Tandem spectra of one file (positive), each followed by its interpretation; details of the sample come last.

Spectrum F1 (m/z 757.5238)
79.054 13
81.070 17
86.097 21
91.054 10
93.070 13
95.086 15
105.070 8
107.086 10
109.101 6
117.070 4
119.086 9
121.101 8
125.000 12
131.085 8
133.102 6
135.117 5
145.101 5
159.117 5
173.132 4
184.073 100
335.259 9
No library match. No confident formula. Small ions: 131.085 C10H11+, 119.086 C9H11+, 109.101 C8H13+, 107.086 C8H11+, 105.070 C8H9+, 95.086 C7H11+, 93.070 C7H9+, 91.054 C7H7+, 86.097 C5H12N+, 81.070 C6H9+, 79.054 C6H7+. It comes off at 11.3 min.

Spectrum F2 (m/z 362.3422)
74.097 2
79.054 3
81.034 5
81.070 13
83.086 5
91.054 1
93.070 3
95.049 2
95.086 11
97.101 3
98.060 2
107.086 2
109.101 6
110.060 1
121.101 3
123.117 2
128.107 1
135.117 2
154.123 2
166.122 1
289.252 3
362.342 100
Ion C24H44NO+, likely [M+H]+ of C24H43NO; structure open. Confidence 0.98. It comes off at 11.4 min.
Fragment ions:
  74.097: C4H12N+
  79.054: C6H7+
  81.034: C5H5O+
  81.070: C6H9+
  83.086: C6H11+
  91.054: C7H7+
  93.070: C7H9+
  95.049: C6H7O+
  95.086: C7H11+
  97.101: C7H13+
  98.060: C5H8NO+
  107.086: C8H11+
  109.101: C8H13+
  110.060: C6H8NO+
  128.107: C7H14NO+
  154.123: C9H16NO+
  166.122: C10H16NO+
  289.252: C20H33O+
  362.342: precursor

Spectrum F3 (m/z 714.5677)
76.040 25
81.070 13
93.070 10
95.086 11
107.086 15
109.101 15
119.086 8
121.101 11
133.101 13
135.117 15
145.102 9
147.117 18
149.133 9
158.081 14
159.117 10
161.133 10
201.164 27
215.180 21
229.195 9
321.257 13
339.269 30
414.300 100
Ion C44H76NO6+, likely [M+H]+ of C44H75NO6; structure open. Likely class: Steroids and steroid derivatives. Confidence 0.80. It comes off at 11.4 min.
Chance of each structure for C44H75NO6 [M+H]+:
  CCCCCCCCC=CCCCCCCCC(=O)OC1CCC2(C)C(CCC3C2CC(O)C2(C)C(C(C)CCC(=O)NCC(=O)O)CCC32)C1 (in silico): 0.12
  CCCCCCCCC=CCCCCCCCC(=O)OC1CC2CC(O)CCC2(C)C2CCC3(C)C(C(C)CCC(=O)NCC(=O)O)CCC3C12 (in silico): 0.04
  other: 0.84
Fragment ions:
  76.040: C2H6NO2+
  81.070: C6H9+
  93.070: C7H9+
  95.086: C7H11+
  107.086: C8H11+
  109.101: C8H13+
  119.086: C9H11+
  145.102: C11H13+
  147.117: C11H15+
  149.133: C11H17+
  158.081: C7H12NO3+
  159.117: C12H15+
  161.133: C12H17+
  201.164: C15H21+
  215.180: C16H23+
  229.195: C17H25+
  321.257: C24H33+
  339.269: C24H35O+
  414.300: C26H40NO3+

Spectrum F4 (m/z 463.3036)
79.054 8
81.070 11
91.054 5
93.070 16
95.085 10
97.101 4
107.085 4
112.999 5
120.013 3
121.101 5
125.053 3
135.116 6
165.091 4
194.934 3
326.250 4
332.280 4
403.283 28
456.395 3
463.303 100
Ion C25H44NaO6+, likely [M+Na]+ of C25H44O6; structure open. Confidence 0.89. It comes off at 11.4 min.
Fragment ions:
  79.054: C6H7+
  81.070: C6H9+
  91.054: C7H7+
  93.070: C7H9+
  95.085: C7H11+
  97.101: C7H13+
  107.085: C8H11+
  165.091: C10H13O2+
  403.283: C23H40NaO4+
  463.303: precursor

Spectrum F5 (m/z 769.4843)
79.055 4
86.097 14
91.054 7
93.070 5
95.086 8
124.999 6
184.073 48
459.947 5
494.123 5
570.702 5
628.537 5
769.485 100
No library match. No confident formula. Small ions: 95.086 C7H11+, 93.070 C7H9+, 91.054 C7H7+, 86.097 C5H12N+, 79.055 C6H7+. It comes off at 11.4 min.

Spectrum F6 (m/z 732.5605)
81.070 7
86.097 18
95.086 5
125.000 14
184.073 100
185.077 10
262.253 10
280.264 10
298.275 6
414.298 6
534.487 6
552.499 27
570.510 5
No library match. No confident formula. Small ions: 95.086 C7H11+, 86.097 C5H12N+, 81.070 C6H9+. It comes off at 11.5 min.

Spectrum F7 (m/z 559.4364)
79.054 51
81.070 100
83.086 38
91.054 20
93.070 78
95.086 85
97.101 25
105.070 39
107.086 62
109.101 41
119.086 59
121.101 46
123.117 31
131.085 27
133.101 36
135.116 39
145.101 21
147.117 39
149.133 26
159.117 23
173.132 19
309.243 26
Composition C35H59O5+; not identified further. Confidence 0.95. It comes off at 11.5 min.
Fragment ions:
  79.054: C6H7+
  81.070: C6H9+
  83.086: C6H11+
  91.054: C7H7+
  93.070: C7H9+
  95.086: C7H11+
  97.101: C7H13+
  105.070: C8H9+
  107.086: C8H11+
  109.101: C8H13+
  119.086: C9H11+
  131.085: C10H11+
  145.101: C11H13+
  147.117: C11H15+
  149.133: C11H17+
  159.117: C12H15+
  173.132: C13H17+
  309.243: C19H33O3+

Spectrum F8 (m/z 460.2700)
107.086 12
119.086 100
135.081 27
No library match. Candidate ion formulas, none certain: C26H38NO6+ 0.89. If C26H38NO6+: fragments: 135.081 C9H11O+, 119.086 C9H11+, 107.086 C8H11+. It comes off at 11.5 min.

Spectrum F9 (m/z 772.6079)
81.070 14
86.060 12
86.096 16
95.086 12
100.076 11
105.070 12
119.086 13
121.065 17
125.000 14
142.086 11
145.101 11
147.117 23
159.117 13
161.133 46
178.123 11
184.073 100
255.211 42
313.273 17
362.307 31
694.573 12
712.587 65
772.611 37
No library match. No confident formula. Precursor loses C2H4O2 to 712.587. Small ions: 161.133 C12H17+, 159.117 C12H15+, 147.117 C11H15+, 145.101 C11H13+, 142.086 C7H12NO2+, 121.065 C8H9O+, 119.086 C9H11+, 105.070 C8H9+, 100.076 C5H10NO+, 95.086 C7H11+, 86.096 C5H12N+, 86.060 C4H8NO+, 81.070 C6H9+. It comes off at 11.5 min.

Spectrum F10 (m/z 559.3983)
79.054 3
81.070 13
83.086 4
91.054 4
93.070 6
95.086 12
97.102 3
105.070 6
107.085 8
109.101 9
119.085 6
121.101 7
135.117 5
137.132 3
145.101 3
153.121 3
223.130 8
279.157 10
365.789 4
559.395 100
Tentative composition C32H56NaO6+. Confidence 0.70. It comes off at 11.5 min.
Fragment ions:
  79.054: C6H7+
  81.070: C6H9+
  83.086: C6H11+
  91.054: C7H7+
  93.070: C7H9+
  95.086: C7H11+
  97.102: C7H13+
  105.070: C8H9+
  107.085: C8H11+
  109.101: C8H13+
  119.085: C9H11+
  137.132: C10H17+
  145.101: C11H13+
  223.130: C11H20NaO3+
  279.157: C14H24NaO4+
  559.395: precursor

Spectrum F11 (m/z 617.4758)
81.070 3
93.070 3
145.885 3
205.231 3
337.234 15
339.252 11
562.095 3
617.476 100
Tentative composition C36H66NaO6+. Confidence 0.60. It comes off at 11.6 min.
Fragment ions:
  81.070: C6H9+
  93.070: C7H9+
  337.234: C18H34NaO4+
  339.252: C18H36NaO4+
  617.476: precursor

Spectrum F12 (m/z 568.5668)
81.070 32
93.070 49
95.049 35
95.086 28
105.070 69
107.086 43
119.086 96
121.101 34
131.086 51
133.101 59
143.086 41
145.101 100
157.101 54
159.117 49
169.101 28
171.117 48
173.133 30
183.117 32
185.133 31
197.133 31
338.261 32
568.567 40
Tentative composition C36H74NO3+. A better scan would help confirm this. Confidence 0.88. It comes off at 11.6 min.
Fragment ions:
  81.070: C6H9+
  93.070: C7H9+
  95.049: C6H7O+
  95.086: C7H11+
  105.070: C8H9+
  107.086: C8H11+
  119.086: C9H11+
  131.086: C10H11+
  145.101: C11H13+
  159.117: C12H15+
  173.133: C13H17+
  568.567: precursor

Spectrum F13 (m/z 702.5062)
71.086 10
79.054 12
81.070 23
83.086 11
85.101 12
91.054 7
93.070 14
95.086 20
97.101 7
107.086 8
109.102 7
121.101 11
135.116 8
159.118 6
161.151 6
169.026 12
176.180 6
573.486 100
Composition C38H73NO8P+; not identified further. Likely class: Glycerophospholipids. Confidence 0.99. It comes off at 11.6 min.
Fragment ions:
  71.086: C5H11+
  79.054: C6H7+
  81.070: C6H9+
  83.086: C6H11+
  85.101: C6H13+
  91.054: C7H7+
  93.070: C7H9+
  95.086: C7H11+
  97.101: C7H13+
  107.086: C8H11+
  109.102: C8H13+
  159.118: C12H15+
  169.026: C4H10O5P+

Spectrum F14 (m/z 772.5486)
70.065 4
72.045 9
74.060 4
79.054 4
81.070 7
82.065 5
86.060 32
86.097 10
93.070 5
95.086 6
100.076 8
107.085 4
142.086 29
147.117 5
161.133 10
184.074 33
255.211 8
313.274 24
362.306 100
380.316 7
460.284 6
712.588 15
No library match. No confident formula. Small ions: 161.133 C12H17+, 147.117 C11H15+, 142.086 C7H12NO2+, 100.076 C5H10NO+, 95.086 C7H11+, 86.097 C5H12N+, 86.060 C4H8NO+, 81.070 C6H9+, 72.045 C3H6NO+. It comes off at 11.6 min.

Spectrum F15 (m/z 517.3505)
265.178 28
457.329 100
Tentative composition C29H50NaO6+. Confidence 0.59. It comes off at 11.6 min.
Fragment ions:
  265.178: C14H26NaO3+
  457.329: C27H46NaO4+

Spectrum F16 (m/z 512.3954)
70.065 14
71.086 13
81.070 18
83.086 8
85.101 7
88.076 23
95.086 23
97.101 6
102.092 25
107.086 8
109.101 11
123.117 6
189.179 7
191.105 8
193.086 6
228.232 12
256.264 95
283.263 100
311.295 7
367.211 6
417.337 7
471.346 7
Tentative composition C29H54NO6+. Confidence 0.89. It comes off at 11.7 min.
Fragment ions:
  71.086: C5H11+
  81.070: C6H9+
  83.086: C6H11+
  85.101: C6H13+
  95.086: C7H11+
  97.101: C7H13+
  107.086: C8H11+
  109.101: C8H13+
  193.086: C11H13O3+
  228.232: C14H30NO+
  256.264: C16H34NO+
  283.263: C18H35O2+
  311.295: C20H39O2+
  417.337: C27H45O3+

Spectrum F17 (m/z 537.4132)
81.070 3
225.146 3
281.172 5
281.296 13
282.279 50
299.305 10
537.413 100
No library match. No confident formula. Small ions: 81.070 C6H9+. It comes off at 11.7 min.

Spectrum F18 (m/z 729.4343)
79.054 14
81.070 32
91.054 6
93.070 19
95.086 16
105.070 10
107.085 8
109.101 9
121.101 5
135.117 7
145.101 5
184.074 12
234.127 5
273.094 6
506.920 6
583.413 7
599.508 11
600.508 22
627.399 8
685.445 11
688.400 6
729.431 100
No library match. No confident formula. Precursor loses CO2 to 685.445. Small ions: 145.101 C11H13+, 109.101 C8H13+, 107.085 C8H11+, 105.070 C8H9+, 95.086 C7H11+, 93.070 C7H9+, 91.054 C7H7+, 81.070 C6H9+, 79.054 C6H7+. Possible markers: 91.054 (benzyl or tropylium). It comes off at 11.7 min.

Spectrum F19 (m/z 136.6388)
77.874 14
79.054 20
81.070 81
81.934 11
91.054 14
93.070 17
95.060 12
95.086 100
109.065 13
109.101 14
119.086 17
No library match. No confident formula. It comes off at 11.7 min.

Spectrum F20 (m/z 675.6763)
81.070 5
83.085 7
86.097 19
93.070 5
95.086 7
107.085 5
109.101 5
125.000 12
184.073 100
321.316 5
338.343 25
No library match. No confident formula. Small ions: 95.086 C7H11+, 86.097 C5H12N+, 83.085 C6H11+. It comes off at 11.7 min.

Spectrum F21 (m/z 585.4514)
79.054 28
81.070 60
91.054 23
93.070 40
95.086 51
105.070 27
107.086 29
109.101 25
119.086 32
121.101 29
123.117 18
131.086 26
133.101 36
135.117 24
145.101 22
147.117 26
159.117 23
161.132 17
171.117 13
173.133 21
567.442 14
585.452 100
Tentative composition C37H61O5+. It comes off at 11.7 min.
Fragment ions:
  79.054: C6H7+
  81.070: C6H9+
  91.054: C7H7+
  93.070: C7H9+
  95.086: C7H11+
  105.070: C8H9+
  107.086: C8H11+
  109.101: C8H13+
  119.086: C9H11+
  131.086: C10H11+
  145.101: C11H13+
  147.117: C11H15+
  159.117: C12H15+
  161.132: C12H17+
  171.117: C13H15+
  173.133: C13H17+
  567.442: C37H59O4+
  585.452: precursor

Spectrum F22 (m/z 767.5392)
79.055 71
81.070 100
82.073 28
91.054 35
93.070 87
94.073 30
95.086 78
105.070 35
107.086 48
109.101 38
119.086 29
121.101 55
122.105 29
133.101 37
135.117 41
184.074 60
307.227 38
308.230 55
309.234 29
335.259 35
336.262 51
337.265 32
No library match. No confident formula. Small ions: 119.086 C9H11+, 109.101 C8H13+, 107.086 C8H11+, 105.070 C8H9+, 95.086 C7H11+, 93.070 C7H9+, 91.054 C7H7+, 81.070 C6H9+, 79.055 C6H7+. Possible markers: 91.054 (benzyl or tropylium). It comes off at 11.7 min.

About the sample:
Listed for the study as a whole: Homo sapiens, Solanum lycopersicum
Acquired on: Q Exactive
Group: mixture percent fecal 1_fecal 2_tomato_serum: 40_20_20_20
Material: mixture of extracts
Extract: 70/30 methanol/water, SPE
Method: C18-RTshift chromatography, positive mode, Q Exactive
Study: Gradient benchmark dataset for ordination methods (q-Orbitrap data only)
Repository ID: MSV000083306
